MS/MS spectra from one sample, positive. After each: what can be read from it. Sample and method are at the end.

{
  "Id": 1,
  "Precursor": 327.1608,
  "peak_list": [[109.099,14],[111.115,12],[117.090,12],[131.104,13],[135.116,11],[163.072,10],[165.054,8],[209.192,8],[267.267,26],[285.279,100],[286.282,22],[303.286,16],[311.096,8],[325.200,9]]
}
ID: Ion formula C20H23O4+; adduct and structure open. A better scan would help confirm this. Much of the strong signal is not assigned to this ion. RT 2.9 min.

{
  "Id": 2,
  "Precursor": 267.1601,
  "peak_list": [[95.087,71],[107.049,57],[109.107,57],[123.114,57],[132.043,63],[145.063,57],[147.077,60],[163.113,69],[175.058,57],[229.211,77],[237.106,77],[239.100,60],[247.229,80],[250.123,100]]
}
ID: Tentative composition C15H23O4+. A better scan would help confirm this. RT 2.8 min.

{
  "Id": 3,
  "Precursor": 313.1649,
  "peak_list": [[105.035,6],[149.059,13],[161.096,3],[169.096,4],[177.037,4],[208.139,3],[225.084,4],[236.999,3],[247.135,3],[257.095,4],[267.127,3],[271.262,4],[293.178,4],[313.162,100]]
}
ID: Ion formula C14H26NaO6+; adduct and structure open. This ion alone may not settle the call. RT 3.3 min.

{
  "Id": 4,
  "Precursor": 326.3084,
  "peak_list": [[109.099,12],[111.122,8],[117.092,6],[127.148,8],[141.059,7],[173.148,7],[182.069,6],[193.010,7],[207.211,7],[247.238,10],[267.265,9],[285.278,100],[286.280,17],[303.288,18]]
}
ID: Tentative composition C20H40NO2+. A better scan would help confirm this. Estimated probability 0.80. RT 3.8 min.
Peak assignments: 109.099: C8H13+; 117.092: C6H13O2+; 127.148: C9H19+; 207.211: C15H27+; 247.238: C18H31+ (loss of C2H9NO2); 267.265: C18H35O+ (loss of C2H5NO); 285.278: C18H37O2+ (loss of C2H3N)

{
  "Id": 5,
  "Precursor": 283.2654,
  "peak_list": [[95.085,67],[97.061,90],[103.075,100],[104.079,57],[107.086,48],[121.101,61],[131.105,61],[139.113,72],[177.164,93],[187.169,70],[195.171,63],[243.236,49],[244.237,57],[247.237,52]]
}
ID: Tentative composition C18H35O2+. Much of the strong signal is not assigned to this ion. RT 1.3 min.

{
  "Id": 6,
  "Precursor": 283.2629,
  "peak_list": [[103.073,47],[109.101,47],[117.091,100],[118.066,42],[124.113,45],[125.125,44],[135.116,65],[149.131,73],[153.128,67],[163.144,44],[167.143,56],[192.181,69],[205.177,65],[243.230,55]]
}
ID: Ion formula C18H35O2+; adduct and structure open. RT 2.1 min.

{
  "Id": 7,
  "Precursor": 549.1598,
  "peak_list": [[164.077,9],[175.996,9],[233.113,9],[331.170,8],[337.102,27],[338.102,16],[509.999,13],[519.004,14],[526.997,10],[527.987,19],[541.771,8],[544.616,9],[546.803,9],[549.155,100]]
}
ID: Tentative composition C24H30NaO13+. This ion alone may not settle the call. RT 3.2 min.

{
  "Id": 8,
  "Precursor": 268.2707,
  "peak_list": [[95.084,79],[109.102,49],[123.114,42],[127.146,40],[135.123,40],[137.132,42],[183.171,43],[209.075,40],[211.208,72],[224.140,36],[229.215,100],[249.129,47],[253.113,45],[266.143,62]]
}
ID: Tentative composition C18H35O+. What was isolated is the M+1 isotope of that ion. RT 2.9 min.

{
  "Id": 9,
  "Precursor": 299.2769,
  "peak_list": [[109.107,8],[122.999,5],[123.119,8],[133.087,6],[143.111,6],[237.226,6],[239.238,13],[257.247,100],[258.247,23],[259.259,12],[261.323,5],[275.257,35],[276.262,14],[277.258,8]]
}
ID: Tentative composition C18H36NO2+. What was isolated is the M+1 isotope of that ion. Estimated probability 0.55. RT 2.1 min.

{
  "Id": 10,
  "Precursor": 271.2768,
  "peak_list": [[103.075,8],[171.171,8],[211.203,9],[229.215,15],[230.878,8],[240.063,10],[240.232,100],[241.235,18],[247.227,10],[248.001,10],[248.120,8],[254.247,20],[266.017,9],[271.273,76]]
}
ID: [M+H]+ of C16H34N2O; a weak lead is putrescine-C12:0, CCCCCCCCCCCC(=O)NCCCCN or something close to it. A better scan would help confirm this. Estimated probability 0.56. RT 4.5 min.
Peak assignments: 211.203: C14H27O+ (loss of C2H8N2); 240.232: C15H30NO+ (loss of CH5N); 254.247: C16H32NO+ (loss of NH3); 271.273: precursor

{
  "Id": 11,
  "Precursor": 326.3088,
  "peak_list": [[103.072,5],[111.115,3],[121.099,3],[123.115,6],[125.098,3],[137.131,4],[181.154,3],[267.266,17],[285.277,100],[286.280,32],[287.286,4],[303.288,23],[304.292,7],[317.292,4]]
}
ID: Tentative composition C20H40NO2+. Estimated probability 0.69. RT 0.8 min.
Peak assignments: 123.115: C9H15+; 267.266: C18H35O+ (loss of C2H5NO); 285.277: C18H37O2+ (loss of C2H3N)

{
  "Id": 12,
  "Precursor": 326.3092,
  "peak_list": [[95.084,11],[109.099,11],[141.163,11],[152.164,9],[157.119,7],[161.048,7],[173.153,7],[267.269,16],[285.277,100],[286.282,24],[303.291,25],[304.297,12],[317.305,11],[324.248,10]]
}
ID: Tentative composition C20H40NO2+. Estimated probability 0.69. RT 4.5 min.
Peak assignments: 95.084: C7H11+; 109.099: C8H13+; 141.163: C10H21+; 173.153: C10H21O2+; 267.269: C18H35O+ (loss of C2H5NO); 285.277: C18H37O2+ (loss of C2H3N)

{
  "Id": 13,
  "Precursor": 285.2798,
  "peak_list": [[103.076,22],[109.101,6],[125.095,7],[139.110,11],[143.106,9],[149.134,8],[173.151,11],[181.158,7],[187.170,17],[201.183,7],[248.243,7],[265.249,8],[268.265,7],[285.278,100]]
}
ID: Tentative composition C18H37O2+. Estimated probability 0.88. RT 1.0 min.
Peak assignments: 103.076: C5H11O2+; 109.101: C8H13+; 125.095: C8H13O+; 139.110: C9H15O+; 143.106: C8H15O2+; 173.151: C10H21O2+; 187.170: C11H23O2+ (loss of C7H14); 201.183: C12H25O2+ (loss of C6H12); 285.278: precursor

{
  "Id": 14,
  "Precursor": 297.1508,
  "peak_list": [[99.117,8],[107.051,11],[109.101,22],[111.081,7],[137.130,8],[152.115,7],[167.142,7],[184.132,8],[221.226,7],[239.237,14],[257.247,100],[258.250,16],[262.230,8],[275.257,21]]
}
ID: Tentative composition C19H21O3+. A better scan would help confirm this. Much of the strong signal is not assigned to this ion. RT 4.3 min.

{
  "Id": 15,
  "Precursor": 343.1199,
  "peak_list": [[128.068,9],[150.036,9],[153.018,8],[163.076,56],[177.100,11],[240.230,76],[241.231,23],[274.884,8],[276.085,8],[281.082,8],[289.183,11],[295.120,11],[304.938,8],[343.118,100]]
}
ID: Ion formula C19H19O6+; adduct and structure open. A better scan would help confirm this. RT 4.7 min.

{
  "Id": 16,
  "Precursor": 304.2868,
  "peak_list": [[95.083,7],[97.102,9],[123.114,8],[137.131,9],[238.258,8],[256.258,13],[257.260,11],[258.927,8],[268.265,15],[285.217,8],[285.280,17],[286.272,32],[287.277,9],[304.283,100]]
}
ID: Tentative composition C17H38NO3+. A better scan would help confirm this. RT 4.9 min.

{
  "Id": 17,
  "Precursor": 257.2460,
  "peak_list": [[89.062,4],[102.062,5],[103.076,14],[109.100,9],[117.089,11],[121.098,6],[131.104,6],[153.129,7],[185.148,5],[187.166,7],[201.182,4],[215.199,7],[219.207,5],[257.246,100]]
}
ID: Ion C16H33O2+, likely [M+H]+ of C16H32O2; structure open. Estimated probability 0.73. RT 1.2 min.
Peak assignments: 103.076: C5H11O2+; 109.100: C8H13+; 117.089: C6H13O2+; 131.104: C7H15O2+; 187.166: C11H23O2+ (loss of C5H10); 201.182: C12H25O2+ (loss of C4H8); 215.199: C13H27O2+ (loss of C3H6); 257.246: precursor
Possible structures for C16H32O2 [M+H]+ (probability): Methyl pentadecanoate, CCCCCCCCCCCCCCC(=O)OC, p=0.46; not listed, p=0.54

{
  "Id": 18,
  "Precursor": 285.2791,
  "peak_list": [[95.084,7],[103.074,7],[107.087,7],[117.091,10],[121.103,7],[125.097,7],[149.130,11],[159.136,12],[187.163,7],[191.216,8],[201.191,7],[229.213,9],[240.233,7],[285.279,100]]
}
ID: Tentative composition C18H37O2+. A better scan would help confirm this. RT 4.9 min.

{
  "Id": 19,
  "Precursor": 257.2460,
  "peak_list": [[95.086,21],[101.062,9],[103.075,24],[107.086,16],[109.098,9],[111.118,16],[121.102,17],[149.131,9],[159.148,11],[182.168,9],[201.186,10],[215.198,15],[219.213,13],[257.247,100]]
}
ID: Tentative composition C16H33O2+. RT 3.1 min.

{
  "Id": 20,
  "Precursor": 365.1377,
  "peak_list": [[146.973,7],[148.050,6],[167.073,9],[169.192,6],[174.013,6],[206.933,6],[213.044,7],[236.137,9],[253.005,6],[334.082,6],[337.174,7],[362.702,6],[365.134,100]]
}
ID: Ion formula C20H22NaO5+; adduct and structure open. This ion alone may not settle the call. RT 3.0 min.

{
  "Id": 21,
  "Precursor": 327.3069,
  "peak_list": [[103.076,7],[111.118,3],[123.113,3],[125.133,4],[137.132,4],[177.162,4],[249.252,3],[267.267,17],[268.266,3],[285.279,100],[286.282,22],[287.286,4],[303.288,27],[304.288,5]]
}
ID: Tentative composition C20H40NO2+. What was isolated is the M+1 isotope of that ion. Estimated probability 0.53. RT 1.2 min.

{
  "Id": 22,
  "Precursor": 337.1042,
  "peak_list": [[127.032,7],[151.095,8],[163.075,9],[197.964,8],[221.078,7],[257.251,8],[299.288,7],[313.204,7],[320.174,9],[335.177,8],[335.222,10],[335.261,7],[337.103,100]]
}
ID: Ion formula C18H18NaO5+; adduct and structure open. This ion alone may not settle the call. RT 2.1 min.

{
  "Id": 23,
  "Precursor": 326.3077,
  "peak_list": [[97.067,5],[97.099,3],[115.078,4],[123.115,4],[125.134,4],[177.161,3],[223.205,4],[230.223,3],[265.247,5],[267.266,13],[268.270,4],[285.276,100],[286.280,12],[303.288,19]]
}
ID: Tentative composition C20H40NO2+. Estimated probability 0.69. RT 2.2 min.
Peak assignments: 267.266: C18H35O+ (loss of C2H5NO); 285.276: C18H37O2+ (loss of C2H3N)

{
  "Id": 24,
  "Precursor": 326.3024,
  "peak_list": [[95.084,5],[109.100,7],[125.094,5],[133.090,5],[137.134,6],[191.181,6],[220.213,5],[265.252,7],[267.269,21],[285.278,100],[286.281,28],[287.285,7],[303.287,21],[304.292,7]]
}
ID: Tentative composition C20H40NO2+. A better scan would help confirm this. Estimated probability 0.88. RT 2.2 min.
Peak assignments: 95.084: C7H11+; 109.100: C8H13+; 125.094: C8H13O+; 265.252: C18H33O+ (loss of C2H7NO); 267.269: C18H35O+ (loss of C2H5NO); 285.278: C18H37O2+ (loss of C2H3N)

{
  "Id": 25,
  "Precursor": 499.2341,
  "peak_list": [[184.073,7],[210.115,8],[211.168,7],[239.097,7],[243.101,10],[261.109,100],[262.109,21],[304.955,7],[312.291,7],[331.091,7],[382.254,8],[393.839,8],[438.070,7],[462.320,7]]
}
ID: Tentative composition C26H36NaO8+. A better scan would help confirm this. Estimated probability 0.76. RT 4.0 min.
Peak assignments: 243.101: C15H15O3+

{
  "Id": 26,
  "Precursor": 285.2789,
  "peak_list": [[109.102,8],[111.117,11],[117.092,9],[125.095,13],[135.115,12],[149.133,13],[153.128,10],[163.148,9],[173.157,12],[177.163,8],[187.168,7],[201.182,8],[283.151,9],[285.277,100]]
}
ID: Ion formula C18H37O2+; adduct and structure open. RT 2.0 min.

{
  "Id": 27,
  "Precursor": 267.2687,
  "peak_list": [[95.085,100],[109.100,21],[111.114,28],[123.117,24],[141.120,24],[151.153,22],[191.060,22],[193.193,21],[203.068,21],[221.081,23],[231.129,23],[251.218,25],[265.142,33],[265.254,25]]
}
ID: Ion formula C18H35O+; adduct and structure open. RT 2.9 min.

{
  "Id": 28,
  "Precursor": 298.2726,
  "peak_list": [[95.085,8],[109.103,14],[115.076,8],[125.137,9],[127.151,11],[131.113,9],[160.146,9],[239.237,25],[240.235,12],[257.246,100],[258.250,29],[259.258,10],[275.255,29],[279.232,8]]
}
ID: Tentative composition C18H36NO2+. Estimated probability 0.81. RT 3.9 min.
Peak assignments: 95.085: C7H11+; 115.076: C6H11O2+; 239.237: C16H31O+ (loss of C2H5NO); 257.246: C16H33O2+ (loss of C2H3N)

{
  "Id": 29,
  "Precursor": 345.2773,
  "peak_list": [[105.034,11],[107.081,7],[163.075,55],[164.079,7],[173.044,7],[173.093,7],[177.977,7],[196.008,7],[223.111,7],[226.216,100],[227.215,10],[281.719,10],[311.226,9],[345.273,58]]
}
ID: [M+H]+ of C18H36N2O4; a weak lead is CCCCCCCCCCCC(=O)NCCN(CCO)CC(=O)O or something close to it. A better scan would help confirm this. Estimated probability 0.63. RT 4.5 min.
Peak assignments: 105.034: C7H5O+; 107.081: C3H11N2O2+; 163.075: C10H11O2+; 173.093: C12H13O+; 226.216: C14H28NO+; 345.273: precursor
Possible structures for C18H36N2O4 [M+H]+ (probability): CCCCCCCCCCCC(=O)NCCN(CCO)CC(=O)O, p=0.63; not listed, p=0.37

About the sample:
Species: Homo sapiens
MS platform: maXis
Sample metadata: material: skin swab
Title: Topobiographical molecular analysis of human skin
